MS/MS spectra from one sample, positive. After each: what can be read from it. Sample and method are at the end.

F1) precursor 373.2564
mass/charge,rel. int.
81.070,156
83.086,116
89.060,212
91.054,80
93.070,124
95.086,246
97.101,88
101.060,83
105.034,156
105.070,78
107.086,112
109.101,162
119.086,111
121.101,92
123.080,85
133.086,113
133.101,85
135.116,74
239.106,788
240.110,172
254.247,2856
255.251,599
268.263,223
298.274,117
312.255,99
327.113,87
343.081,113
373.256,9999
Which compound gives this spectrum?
Low-mass fragments fit 109.101 C8H13+, 95.086 C7H11+, 89.060 C4H9O2+, 81.070 C6H9+. It comes off at 288 s.

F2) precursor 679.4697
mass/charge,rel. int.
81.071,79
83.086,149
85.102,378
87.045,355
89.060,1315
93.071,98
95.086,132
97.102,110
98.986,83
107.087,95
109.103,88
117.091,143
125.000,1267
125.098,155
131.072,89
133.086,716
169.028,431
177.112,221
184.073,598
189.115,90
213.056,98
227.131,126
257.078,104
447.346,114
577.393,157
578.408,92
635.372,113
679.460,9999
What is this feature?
Low-mass fragments fit 117.091 C6H13O2+, 97.102 C7H13+, 95.086 C7H11+, 89.060 C4H9O2+, 87.045 C4H7O2+, 85.102 C6H13+, 83.086 C6H11+. It comes off at 288 s.

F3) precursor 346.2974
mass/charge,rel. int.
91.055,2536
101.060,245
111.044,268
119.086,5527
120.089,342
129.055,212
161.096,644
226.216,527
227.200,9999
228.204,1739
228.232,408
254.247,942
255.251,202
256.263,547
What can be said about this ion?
Low-mass fragments fit 119.086 C9H11+, 91.055 C7H7+. It comes off at 289 s.

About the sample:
Listed for the study as a whole: Homo sapiens, environmental samples
MS platform: Orbitrap (Q-Exactive)
Preparation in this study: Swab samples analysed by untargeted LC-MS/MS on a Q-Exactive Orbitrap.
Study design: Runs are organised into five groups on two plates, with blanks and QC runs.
This injection: material: swab
